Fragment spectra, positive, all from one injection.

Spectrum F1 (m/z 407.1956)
407.195 ... 999 "C22H28N2NaO4+ (precursor)"
86.097 ... 123 "C5H12N+"
353.248 ... 88
70.066 ... 80 "C4H8N+"
371.258 ... 71
121.101 ... 62 "C9H13+"
72.081 ... 59 "C4H10N+"
120.081 ... 58 "C8H10N+"
180.102 ... 50 "C10H14NO2+"
95.086 ... 49 "C7H11+"
84.081 ... 44 "C5H10N+"
81.070 ... 37 "C6H9+"
133.101 ... 36 "C10H13+"
93.070 ... 31 "C7H9+"
109.101 ... 23 "C8H13+"
105.070 ... 22 "C8H9+"
335.234 ... 20
147.117 ... 20 "C11H15+"
Assignment: Ion formula probably C22H28N2NaO4+. This ion alone may not settle the call. Retention time: 3.0 min.

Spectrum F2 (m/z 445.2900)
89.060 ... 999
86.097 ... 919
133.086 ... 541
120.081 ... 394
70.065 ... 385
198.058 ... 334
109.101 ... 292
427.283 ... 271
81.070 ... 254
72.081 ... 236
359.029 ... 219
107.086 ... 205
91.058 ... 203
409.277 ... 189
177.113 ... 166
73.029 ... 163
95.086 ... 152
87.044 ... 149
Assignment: Small ions: 120.081 C8H10N+, 109.101 C8H13+, 107.086 C8H11+, 95.086 C7H11+, 89.060 C4H9O2+, 87.044 C4H7O2+, 86.097 C5H12N+, 81.070 C6H9+, 73.029 C3H5O2+, 72.081 C4H10N+, 70.065 C4H8N+. Commonly read as 120.081 (phenylalanine immonium), 89.060 (polyethylene glycol unit), 86.097 (leucine or isoleucine immonium), though other structures fit. Tentative formulas, best first: C22H41N2O7+, score 0.13. Retention time: 2.9 min.

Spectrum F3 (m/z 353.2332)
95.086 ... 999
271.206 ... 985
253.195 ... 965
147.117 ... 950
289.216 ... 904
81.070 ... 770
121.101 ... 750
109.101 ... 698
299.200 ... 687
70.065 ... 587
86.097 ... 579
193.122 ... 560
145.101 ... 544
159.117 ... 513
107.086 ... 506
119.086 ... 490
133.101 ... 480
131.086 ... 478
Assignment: Mass differences fit 3 H2O to 299.200, CH2O2 + H2O to 289.216. Small ions: 159.117 C12H15+, 147.117 C11H15+, 145.101 C11H13+, 133.101 C10H13+, 131.086 C10H11+, 121.101 C9H13+, 119.086 C9H11+, 109.101 C8H13+, 107.086 C8H11+, 95.086 C7H11+, 86.097 C5H12N+, 81.070 C6H9+, 70.065 C4H8N+. Commonly read as 86.097 (leucine or isoleucine immonium), 70.065 (proline immonium), though other structures fit. Tentative formulas, best first: C21H29N4O+, score 0.36. Retention time: 3.0 min.

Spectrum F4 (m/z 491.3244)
86.097 ... 999 "C5H12N+"
185.165 ... 367 "C10H21N2O+"
213.160 ... 350 "C11H21N2O2+"
279.170 ... 251 "C15H23N2O3+"
72.081 ... 95 "C4H10N+"
70.065 ... 56 "C4H8N+"
166.086 ... 49 "C9H12NO2+"
280.173 ... 45
120.081 ... 43 "C8H10N+"
87.100 ... 39
326.244 ... 36
214.163 ... 35
Assignment: [M+H]+ of C26H42N4O5; a weak lead is CC(C)CC(N)C(=O)NC(CC(C)C)C(=O)NC(C(=O)NC(Cc1ccccc1)C(=O)O)C(C)C or something close to it. Class: Polypeptides. Retention time: 3.0 min.

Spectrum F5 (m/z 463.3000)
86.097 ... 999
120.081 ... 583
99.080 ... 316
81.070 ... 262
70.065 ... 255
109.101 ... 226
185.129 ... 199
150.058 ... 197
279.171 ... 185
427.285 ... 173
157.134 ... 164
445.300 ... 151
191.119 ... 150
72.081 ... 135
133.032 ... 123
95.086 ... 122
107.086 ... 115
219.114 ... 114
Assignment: Small ions: 120.081 C8H10N+, 109.101 C8H13+, 107.086 C8H11+, 95.086 C7H11+, 86.097 C5H12N+, 81.070 C6H9+, 72.081 C4H10N+, 70.065 C4H8N+. Commonly read as 120.081 (phenylalanine immonium), 86.097 (leucine or isoleucine immonium), 70.065 (proline immonium), though other structures fit. Tentative formulas, best first: C26H43N2O3S+, score 0.14. Retention time: 3.0 min.

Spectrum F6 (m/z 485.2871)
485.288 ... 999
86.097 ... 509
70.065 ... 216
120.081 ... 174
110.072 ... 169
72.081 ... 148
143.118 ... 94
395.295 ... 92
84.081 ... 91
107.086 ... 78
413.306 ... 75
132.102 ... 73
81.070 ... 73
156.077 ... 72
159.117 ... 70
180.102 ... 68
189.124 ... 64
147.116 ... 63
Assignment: Small ions: 159.117 C12H15+, 147.116 C11H15+, 120.081 C8H10N+, 107.086 C8H11+, 86.097 C5H12N+, 84.081 C5H10N+, 81.070 C6H9+, 72.081 C4H10N+, 70.065 C4H8N+. Commonly read as 120.081 (phenylalanine immonium), 86.097 (leucine or isoleucine immonium), 84.081 (lysine or pipecolate immonium), though other structures fit. Retention time: 2.9 min.

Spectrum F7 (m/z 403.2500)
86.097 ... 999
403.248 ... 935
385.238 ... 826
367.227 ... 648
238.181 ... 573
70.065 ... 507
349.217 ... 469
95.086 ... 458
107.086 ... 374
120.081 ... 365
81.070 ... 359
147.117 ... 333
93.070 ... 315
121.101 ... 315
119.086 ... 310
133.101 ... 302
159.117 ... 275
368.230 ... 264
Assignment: Mass differences fit H2O to 385.238, 2 H2O to 367.227, 3 H2O to 349.217. Small ions: 159.117 C12H15+, 147.117 C11H15+, 133.101 C10H13+, 121.101 C9H13+, 120.081 C8H10N+, 119.086 C9H11+, 107.086 C8H11+, 95.086 C7H11+, 93.070 C7H9+, 86.097 C5H12N+, 81.070 C6H9+, 70.065 C4H8N+. Commonly read as 120.081 (phenylalanine immonium), 86.097 (leucine or isoleucine immonium), 70.065 (proline immonium), though other structures fit. Retention time: 3.0 min.

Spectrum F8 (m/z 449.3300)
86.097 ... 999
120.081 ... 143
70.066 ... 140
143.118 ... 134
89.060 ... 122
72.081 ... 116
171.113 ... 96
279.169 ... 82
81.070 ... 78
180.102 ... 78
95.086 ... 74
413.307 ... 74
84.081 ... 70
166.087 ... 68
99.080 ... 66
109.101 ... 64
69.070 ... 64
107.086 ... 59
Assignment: Small ions: 120.081 C8H10N+, 109.101 C8H13+, 107.086 C8H11+, 95.086 C7H11+, 89.060 C4H9O2+, 86.097 C5H12N+, 84.081 C5H10N+, 81.070 C6H9+, 72.081 C4H10N+, 70.066 C4H8N+, 69.070 C5H9+. Commonly read as 86.097 (leucine or isoleucine immonium), though other structures fit. Retention time: 2.9 min.

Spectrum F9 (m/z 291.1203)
272.185 ... 999
99.044 ... 988 "C5H7O2+ (loss of C9H13NaO3)"
291.120 ... 661 "C14H20NaO5+ (precursor)"
117.055 ... 419 "C5H9O3+ (loss of C9H11NaO2)"
273.187 ... 342
81.070 ... 331 "C6H9+"
221.154 ... 328
71.049 ... 326 "C4H7O+"
62.060 ... 311
273.110 ... 306 "C14H18NaO4+ (loss of H2O)"
95.086 ... 290 "C7H11+ (loss of C7H9NaO5)"
175.112 ... 267 "C12H15O+ (loss of C2H5NaO4)"
254.175 ... 258
67.055 ... 217 "C5H7+"
69.070 ... 202 "C5H9+"
123.080 ... 201 "C8H11O+ (loss of C6H9NaO4)"
147.117 ... 198 "C11H15+ (loss of C3H5NaO5)"
87.044 ... 192 "C4H7O2+"
Assignment: Ion C14H20NaO5+, likely [M+Na]+ of C14H20O5; structure open. Retention time: 2.9 min.

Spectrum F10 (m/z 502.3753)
395.295 ... 999
413.306 ... 644 "C27H41O3+ (loss of H11NO4)"
86.097 ... 597
377.284 ... 562
396.298 ... 309
431.317 ... 300 "C27H43O4+ (loss of H9NO3)"
414.309 ... 256
378.287 ... 222
109.101 ... 207 "C8H13+"
251.179 ... 190 "C19H23+"
173.129 ... 180
70.066 ... 169
72.081 ... 159
81.070 ... 157 "C6H9+"
201.124 ... 135
120.081 ... 127
269.189 ... 126 "C19H25O+"
258.145 ... 117
Assignment: Composition C27H52NO7+; not identified further. Class: Steroids and steroid derivatives. Retention time: 2.9 min.

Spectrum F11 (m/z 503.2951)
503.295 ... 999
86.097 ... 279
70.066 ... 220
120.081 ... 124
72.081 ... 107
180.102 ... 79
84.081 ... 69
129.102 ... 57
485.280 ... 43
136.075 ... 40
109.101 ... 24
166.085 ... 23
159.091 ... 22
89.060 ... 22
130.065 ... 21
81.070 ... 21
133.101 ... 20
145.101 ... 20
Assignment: Small ions: 145.101 C11H13+, 133.101 C10H13+, 130.065 C9H8N+, 120.081 C8H10N+, 109.101 C8H13+, 89.060 C4H9O2+, 86.097 C5H12N+, 84.081 C5H10N+, 81.070 C6H9+, 72.081 C4H10N+, 70.066 C4H8N+. Commonly read as 120.081 (phenylalanine immonium), 86.097 (leucine or isoleucine immonium), 84.081 (lysine or pipecolate immonium), though other structures fit. Tentative formulas, best first: C24H43N2O9+, score 0.21; C28H43N2O4S+, score 0.08. Retention time: 3.0 min.

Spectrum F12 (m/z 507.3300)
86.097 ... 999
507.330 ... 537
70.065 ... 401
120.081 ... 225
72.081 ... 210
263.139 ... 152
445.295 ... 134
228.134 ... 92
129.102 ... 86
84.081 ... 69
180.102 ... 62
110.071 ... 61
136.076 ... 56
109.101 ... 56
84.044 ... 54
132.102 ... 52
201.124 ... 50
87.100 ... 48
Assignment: Small ions: 120.081 C8H10N+, 109.101 C8H13+, 86.097 C5H12N+, 84.081 C5H10N+, 84.044 C4H6NO+, 72.081 C4H10N+, 70.065 C4H8N+. Commonly read as 120.081 (phenylalanine immonium), 86.097 (leucine or isoleucine immonium), 70.065 (proline immonium), though other structures fit. Retention time: 2.9 min.

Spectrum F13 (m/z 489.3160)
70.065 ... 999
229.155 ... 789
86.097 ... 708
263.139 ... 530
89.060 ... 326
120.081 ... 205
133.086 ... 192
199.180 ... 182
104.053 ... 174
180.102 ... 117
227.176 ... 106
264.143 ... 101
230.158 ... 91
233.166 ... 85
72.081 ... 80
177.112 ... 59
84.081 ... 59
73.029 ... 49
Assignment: Small ions: 120.081 C8H10N+, 89.060 C4H9O2+, 86.097 C5H12N+, 84.081 C5H10N+, 72.081 C4H10N+, 70.065 C4H8N+. Commonly read as 120.081 (phenylalanine immonium), 89.060 (polyethylene glycol unit), 86.097 (leucine or isoleucine immonium), though other structures fit. Tentative formulas, best first: C24H45N2O8+, score 0.22. Retention time: 3.0 min.

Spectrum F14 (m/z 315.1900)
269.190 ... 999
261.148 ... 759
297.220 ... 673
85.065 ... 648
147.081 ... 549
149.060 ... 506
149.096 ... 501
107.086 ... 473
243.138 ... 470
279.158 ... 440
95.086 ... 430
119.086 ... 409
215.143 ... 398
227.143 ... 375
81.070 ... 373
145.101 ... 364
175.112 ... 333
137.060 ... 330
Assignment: Small ions: 145.101 C11H13+, 119.086 C9H11+, 107.086 C8H11+, 95.086 C7H11+, 81.070 C6H9+. Retention time: 3.0 min.

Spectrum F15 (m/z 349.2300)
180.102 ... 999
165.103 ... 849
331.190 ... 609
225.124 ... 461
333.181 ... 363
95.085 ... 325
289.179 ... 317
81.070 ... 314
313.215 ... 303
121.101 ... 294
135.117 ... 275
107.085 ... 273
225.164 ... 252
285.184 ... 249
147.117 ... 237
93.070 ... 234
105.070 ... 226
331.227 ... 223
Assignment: Small ions: 147.117 C11H15+, 135.117 C10H15+, 121.101 C9H13+, 107.085 C8H11+, 105.070 C8H9+, 95.085 C7H11+, 93.070 C7H9+, 81.070 C6H9+. Retention time: 3.0 min.

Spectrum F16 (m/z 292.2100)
99.044 ... 999 "C5H7O2+ (loss of C9H23NO3)"
117.055 ... 413 "C5H9O3+ (loss of C9H21NO2)"
221.154 ... 329 "C14H21O2+ (loss of H9NO3)"
71.049 ... 226 "C4H7O+"
115.039 ... 219 "C5H7O3+ (loss of C9H23NO2)"
275.128 ... 202
95.086 ... 202 "C7H11+ (loss of C7H19NO5)"
69.070 ... 190 "C5H9+"
123.080 ... 187 "C8H11O+ (loss of C6H19NO4)"
81.070 ... 173 "C6H9+"
87.044 ... 167 "C4H7O2+"
239.164 ... 161 "C14H23O3+ (loss of 2 H2O + NH3)"
67.055 ... 148 "C5H7+"
113.060 ... 139 "C6H9O2+ (loss of C8H21NO3)"
119.086 ... 138 "C9H11+ (loss of C5H19NO5)"
139.075 ... 134 "C8H11O2+ (loss of C6H19NO3)"
109.101 ... 130 "C8H13+ (loss of C6H17NO5)"
105.070 ... 124 "C8H9+ (loss of C6H21NO5)"
Assignment: Tentatively the lipid FA 14:1;O3 (C14H26O5, [M+NH4]+). Retention time: 2.9 min.

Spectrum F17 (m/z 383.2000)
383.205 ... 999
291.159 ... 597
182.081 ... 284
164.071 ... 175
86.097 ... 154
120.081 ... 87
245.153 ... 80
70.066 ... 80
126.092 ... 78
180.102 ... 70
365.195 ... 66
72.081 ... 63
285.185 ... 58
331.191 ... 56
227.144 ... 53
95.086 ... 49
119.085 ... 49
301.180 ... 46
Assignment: Small ions: 120.081 C8H10N+, 119.085 C9H11+, 95.086 C7H11+, 86.097 C5H12N+, 72.081 C4H10N+, 70.066 C4H8N+. Commonly read as 86.097 (leucine or isoleucine immonium), though other structures fit. Tentative formulas, best first: C19H31N2O4S+, score 0.25. Retention time: 2.9 min.

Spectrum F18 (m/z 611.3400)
86.097 ... 999 "C5H12N+"
70.065 ... 866 "C4H8N+"
72.081 ... 565 "C4H10N+"
229.155 ... 478 "C11H21N2O3+"
611.344 ... 464 "C33H47N4O7+ (precursor)"
303.169 ... 460 "C17H23N2O3+"
345.181 ... 420 "C19H25N2O4+"
468.249 ... 406 "C26H34N3O5+ (loss of C7H13NO2)"
180.102 ... 404 "C10H14NO2+"
120.081 ... 339 "C8H10N+"
486.259 ... 326 "C26H36N3O6+ (loss of C7H11NO)"
343.165 ... 319 "C19H23N2O4+"
263.139 ... 318 "C14H19N2O3+"
171.113 ... 280 "C8H15N2O2+"
136.075 ... 252 "C8H10NO+"
270.182 ... 246 "C13H24N3O3+"
593.332 ... 226 "C33H45N4O6+ (loss of H2O)"
129.102 ... 191 "C6H13N2O+"
Assignment: Ion formula probably C33H47N4O7+. This scan alone may not settle the call. Retention time: 3.0 min.

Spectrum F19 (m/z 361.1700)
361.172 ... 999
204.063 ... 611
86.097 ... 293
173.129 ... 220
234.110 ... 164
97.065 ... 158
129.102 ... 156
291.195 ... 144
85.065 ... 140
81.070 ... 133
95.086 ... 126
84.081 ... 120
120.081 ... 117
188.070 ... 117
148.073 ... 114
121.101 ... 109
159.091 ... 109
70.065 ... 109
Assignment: Small ions: 159.091 C10H11N2+, 121.101 C9H13+, 120.081 C8H10N+, 95.086 C7H11+, 86.097 C5H12N+, 84.081 C5H10N+, 81.070 C6H9+, 70.065 C4H8N+. Commonly read as 159.091 (tryptophan immonium), 120.081 (phenylalanine immonium), 86.097 (leucine or isoleucine immonium), though other structures fit. Tentative formulas, best first: C18H25N4O2S+, score 0.15. Retention time: 2.9 min.

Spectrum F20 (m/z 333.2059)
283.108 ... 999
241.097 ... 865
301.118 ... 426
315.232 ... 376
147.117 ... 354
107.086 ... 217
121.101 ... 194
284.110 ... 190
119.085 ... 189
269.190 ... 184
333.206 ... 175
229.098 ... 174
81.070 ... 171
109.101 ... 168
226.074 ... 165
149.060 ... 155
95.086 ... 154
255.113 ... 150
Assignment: Mass differences fit CH2O2 + H2O to 269.190. Small ions: 147.117 C11H15+, 121.101 C9H13+, 119.085 C9H11+, 109.101 C8H13+, 107.086 C8H11+, 95.086 C7H11+, 81.070 C6H9+. Retention time: 3.0 min.

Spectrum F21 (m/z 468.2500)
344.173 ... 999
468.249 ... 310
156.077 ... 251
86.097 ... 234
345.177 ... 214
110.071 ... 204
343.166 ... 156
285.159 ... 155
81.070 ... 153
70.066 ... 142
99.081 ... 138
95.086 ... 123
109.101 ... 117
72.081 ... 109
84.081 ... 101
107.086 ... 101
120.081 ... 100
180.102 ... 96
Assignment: Small ions: 120.081 C8H10N+, 109.101 C8H13+, 107.086 C8H11+, 95.086 C7H11+, 86.097 C5H12N+, 84.081 C5H10N+, 81.070 C6H9+, 72.081 C4H10N+, 70.066 C4H8N+. Commonly read as 86.097 (leucine or isoleucine immonium), though other structures fit. Tentative formulas, best first: C26H34N3O5+, score 0.37. Retention time: 3.0 min.

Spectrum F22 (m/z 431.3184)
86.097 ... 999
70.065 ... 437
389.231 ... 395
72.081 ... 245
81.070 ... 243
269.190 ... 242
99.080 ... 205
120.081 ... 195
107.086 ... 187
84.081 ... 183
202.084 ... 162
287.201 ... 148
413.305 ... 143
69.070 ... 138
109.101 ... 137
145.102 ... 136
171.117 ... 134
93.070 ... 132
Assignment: Small ions: 171.117 C13H15+, 145.102 C11H13+, 120.081 C8H10N+, 109.101 C8H13+, 107.086 C8H11+, 93.070 C7H9+, 86.097 C5H12N+, 84.081 C5H10N+, 81.070 C6H9+, 72.081 C4H10N+, 70.065 C4H8N+, 69.070 C5H9+. Commonly read as 120.081 (phenylalanine immonium), 86.097 (leucine or isoleucine immonium), 84.081 (lysine or pipecolate immonium), though other structures fit. Retention time: 2.9 min.

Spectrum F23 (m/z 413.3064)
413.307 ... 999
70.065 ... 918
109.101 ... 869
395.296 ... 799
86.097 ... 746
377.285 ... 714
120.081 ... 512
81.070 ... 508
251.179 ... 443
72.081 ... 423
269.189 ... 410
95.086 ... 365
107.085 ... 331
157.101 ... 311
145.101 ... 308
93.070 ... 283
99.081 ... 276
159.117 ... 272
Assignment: Mass differences fit H2O to 395.296, 2 H2O to 377.285. Small ions: 159.117 C12H15+, 157.101 C12H13+, 145.101 C11H13+, 120.081 C8H10N+, 109.101 C8H13+, 107.085 C8H11+, 95.086 C7H11+, 93.070 C7H9+, 86.097 C5H12N+, 81.070 C6H9+, 72.081 C4H10N+, 70.065 C4H8N+. Commonly read as 120.081 (phenylalanine immonium), 86.097 (leucine or isoleucine immonium), 70.065 (proline immonium), though other structures fit. Retention time: 2.9 min.

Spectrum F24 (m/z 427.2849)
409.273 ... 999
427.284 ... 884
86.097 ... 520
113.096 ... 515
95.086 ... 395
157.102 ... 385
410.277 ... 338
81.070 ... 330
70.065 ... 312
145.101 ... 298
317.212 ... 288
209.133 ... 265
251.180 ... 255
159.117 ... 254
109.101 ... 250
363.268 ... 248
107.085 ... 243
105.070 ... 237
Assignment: Mass differences fit H2O to 409.273, CH2O2 + H2O to 363.268. Small ions: 159.117 C12H15+, 157.102 C12H13+, 145.101 C11H13+, 109.101 C8H13+, 107.085 C8H11+, 105.070 C8H9+, 95.086 C7H11+, 86.097 C5H12N+, 81.070 C6H9+, 70.065 C4H8N+. Commonly read as 86.097 (leucine or isoleucine immonium), 70.065 (proline immonium), though other structures fit. Tentative formulas, best first: C21H40N4O3P+, score 0.19. Retention time: 2.9 min.

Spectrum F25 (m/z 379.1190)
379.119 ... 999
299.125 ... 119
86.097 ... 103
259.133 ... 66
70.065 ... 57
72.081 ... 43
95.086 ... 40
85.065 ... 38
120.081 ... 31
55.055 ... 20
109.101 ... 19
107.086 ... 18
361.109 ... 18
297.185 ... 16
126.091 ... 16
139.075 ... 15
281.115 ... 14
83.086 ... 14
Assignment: Mass differences fit H2O to 361.109. Small ions: 120.081 C8H10N+, 109.101 C8H13+, 107.086 C8H11+, 95.086 C7H11+, 86.097 C5H12N+, 83.086 C6H11+, 72.081 C4H10N+, 70.065 C4H8N+, 55.055 C4H7+. Commonly read as 120.081 (phenylalanine immonium), 86.097 (leucine or isoleucine immonium), 70.065 (proline immonium), though other structures fit. Retention time: 2.9 min.

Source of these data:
Sample origin: Rattus norvegicus
Acquired on: Q Exactive
Preparation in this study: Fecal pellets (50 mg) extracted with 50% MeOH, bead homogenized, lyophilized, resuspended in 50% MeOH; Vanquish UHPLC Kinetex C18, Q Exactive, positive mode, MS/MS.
Sample metadata: material: feces
Project: ONR RatStudy
